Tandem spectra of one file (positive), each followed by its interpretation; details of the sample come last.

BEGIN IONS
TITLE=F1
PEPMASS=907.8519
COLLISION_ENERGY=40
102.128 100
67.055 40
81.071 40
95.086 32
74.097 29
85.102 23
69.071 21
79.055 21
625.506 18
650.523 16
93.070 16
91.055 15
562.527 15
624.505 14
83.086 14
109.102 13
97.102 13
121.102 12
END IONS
The ion is C57H112NO6+. Likely class: Glycerolipids. The selected precursor is its M+1 isotope peak. The spectrum may be mixed. tR 16.1 min.

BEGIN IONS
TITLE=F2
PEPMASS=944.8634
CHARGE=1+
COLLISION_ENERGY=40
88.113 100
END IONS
Ion formula probably C60H114NO6+. tR 16.1 min.

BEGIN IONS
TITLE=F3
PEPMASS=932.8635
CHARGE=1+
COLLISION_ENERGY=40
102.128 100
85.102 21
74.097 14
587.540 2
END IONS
Ion formula probably C59H114NO6+. tR 16.1 min.
Annotated peaks: 85.102 = C6H13+

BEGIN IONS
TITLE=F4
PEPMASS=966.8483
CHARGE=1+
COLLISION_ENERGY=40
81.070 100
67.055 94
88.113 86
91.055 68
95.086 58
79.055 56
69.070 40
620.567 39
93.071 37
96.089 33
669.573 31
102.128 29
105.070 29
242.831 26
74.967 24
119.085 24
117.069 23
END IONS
Ion formula probably C60H113NNaO6+. This ion alone may not settle the call. tR 16.1 min.
Annotated peaks: 67.055 = C5H7+; 69.070 = C5H9+; 79.055 = C6H7+; 81.070 = C6H9+; 88.113 = C5H14N+; 91.055 = C7H7+; 93.071 = C7H9+; 95.086 = C7H11+; 102.128 = C6H16N+; 105.070 = C8H9+; 117.069 = C9H9+; 119.085 = C9H11+; 620.567 = C39H74NO4+; 669.573 = C41H76NNaO4+•

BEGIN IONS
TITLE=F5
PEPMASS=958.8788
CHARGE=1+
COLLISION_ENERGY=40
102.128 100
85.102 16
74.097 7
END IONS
Ion formula probably C61H116NO6+. Likely class: Glycerolipids. tR 16.1 min.
Annotated peaks: 85.102 = C6H13+

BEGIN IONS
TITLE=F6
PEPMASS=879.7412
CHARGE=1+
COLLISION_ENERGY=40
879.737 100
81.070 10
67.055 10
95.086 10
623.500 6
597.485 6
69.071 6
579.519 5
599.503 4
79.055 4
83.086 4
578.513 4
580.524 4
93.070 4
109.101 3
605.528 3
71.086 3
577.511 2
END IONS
Low-mass fragments fit 109.101 C8H13+, 95.086 C7H11+, 93.070 C7H9+, 83.086 C6H11+, 81.070 C6H9+, 79.055 C6H7+, 71.086 C5H11+, 69.071 C5H9+, 67.055 C5H7+. tR 16.1 min.

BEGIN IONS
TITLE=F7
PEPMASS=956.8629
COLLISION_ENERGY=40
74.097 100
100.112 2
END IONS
The ion is C61H114NO6+. Likely class: Glycerolipids. tR 16.1 min.

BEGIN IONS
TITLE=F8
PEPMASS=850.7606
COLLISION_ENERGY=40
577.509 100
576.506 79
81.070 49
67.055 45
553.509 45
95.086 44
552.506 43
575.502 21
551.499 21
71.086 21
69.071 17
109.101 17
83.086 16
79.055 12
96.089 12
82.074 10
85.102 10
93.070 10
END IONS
Low-mass fragments fit 109.101 C8H13+, 95.086 C7H11+, 93.070 C7H9+, 85.102 C6H13+, 83.086 C6H11+, 81.070 C6H9+, 79.055 C6H7+, 71.086 C5H11+, 69.071 C5H9+, 67.055 C5H7+. The spectrum may be mixed. tR 16.1 min.

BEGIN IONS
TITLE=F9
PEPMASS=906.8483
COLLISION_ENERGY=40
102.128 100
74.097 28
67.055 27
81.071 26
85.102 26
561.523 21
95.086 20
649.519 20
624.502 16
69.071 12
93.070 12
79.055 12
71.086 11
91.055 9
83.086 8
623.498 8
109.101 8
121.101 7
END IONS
The ion is C57H112NO6+. Likely class: Glycerolipids. This scan alone may not settle the call. The spectrum may be mixed. tR 16.1 min.
Annotated peaks: 67.055 = C5H7+; 69.071 = C5H9+; 71.086 = C5H11+; 79.055 = C6H7+; 81.071 = C6H9+; 83.086 = C6H11+; 85.102 = C6H13+; 91.055 = C7H7+; 93.070 = C7H9+; 95.086 = C7H11+; 109.101 = C8H13+; 121.101 = C9H13+; 561.523 = C37H69O3+

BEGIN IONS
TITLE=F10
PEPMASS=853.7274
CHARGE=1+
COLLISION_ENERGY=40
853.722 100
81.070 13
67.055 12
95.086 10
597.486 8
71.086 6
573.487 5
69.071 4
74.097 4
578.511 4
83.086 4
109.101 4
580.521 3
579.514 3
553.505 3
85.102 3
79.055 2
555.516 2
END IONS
C53H98NaO6+; most likely C53H98O6 as [M+Na]+. No structure assigned. Likely class: Glycerolipids. tR 16.1 min.
Annotated peaks: 67.055 = C5H7+; 69.071 = C5H9+; 71.086 = C5H11+; 79.055 = C6H7+; 81.070 = C6H9+; 83.086 = C6H11+; 85.102 = C6H13+; 95.086 = C7H11+; 109.101 = C8H13+; 579.514 = C38H68NaO2+; 580.521 = C38H69NaO2+•; 597.486 = C37H66NaO4+; 853.722 = C53H98NaO6+ precursor

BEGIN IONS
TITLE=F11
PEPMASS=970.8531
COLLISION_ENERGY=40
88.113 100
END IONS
Ion formula probably C62H114NO6+. The selected precursor is its M+2 isotope peak. The spectrum may be mixed. tR 16.1 min.

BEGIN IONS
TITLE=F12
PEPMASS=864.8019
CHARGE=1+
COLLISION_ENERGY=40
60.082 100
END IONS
Ion formula probably C54H106NO6+. tR 16.1 min.
Annotated peaks: 60.082 = C3H10N+

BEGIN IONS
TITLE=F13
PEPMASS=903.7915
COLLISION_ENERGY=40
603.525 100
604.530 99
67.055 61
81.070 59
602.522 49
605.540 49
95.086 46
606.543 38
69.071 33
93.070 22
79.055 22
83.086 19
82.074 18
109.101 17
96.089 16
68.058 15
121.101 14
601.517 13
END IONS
Low-mass fragments fit 121.101 C9H13+, 109.101 C8H13+, 95.086 C7H11+, 93.070 C7H9+, 83.086 C6H11+, 81.070 C6H9+, 79.055 C6H7+, 69.071 C5H9+, 67.055 C5H7+. The spectrum may be mixed. tR 16.1 min.

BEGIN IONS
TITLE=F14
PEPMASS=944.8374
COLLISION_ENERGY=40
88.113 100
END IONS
Ion formula probably C60H112NO6+. The selected precursor is its M+2 isotope peak. The spectrum may be mixed. tR 16.1 min.

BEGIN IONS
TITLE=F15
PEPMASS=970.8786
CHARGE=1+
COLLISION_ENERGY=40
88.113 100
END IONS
Ion formula probably C62H116NO6+. This scan alone may not settle the call. tR 16.1 min.

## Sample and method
Organism: Mus musculus
Instrument: Thermo Q Exactive Plus Orbitrap
Study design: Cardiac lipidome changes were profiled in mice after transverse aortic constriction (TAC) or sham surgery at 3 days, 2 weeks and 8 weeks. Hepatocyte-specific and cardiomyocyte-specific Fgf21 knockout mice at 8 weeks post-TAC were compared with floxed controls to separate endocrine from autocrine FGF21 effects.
Treatment: transverse aortic constriction
Time: 3 days post-surgery
Genotype: Fgf21 floxed control (wild type)
Material: heart
Method: positive ion mode, reversed phase C18
Dataset: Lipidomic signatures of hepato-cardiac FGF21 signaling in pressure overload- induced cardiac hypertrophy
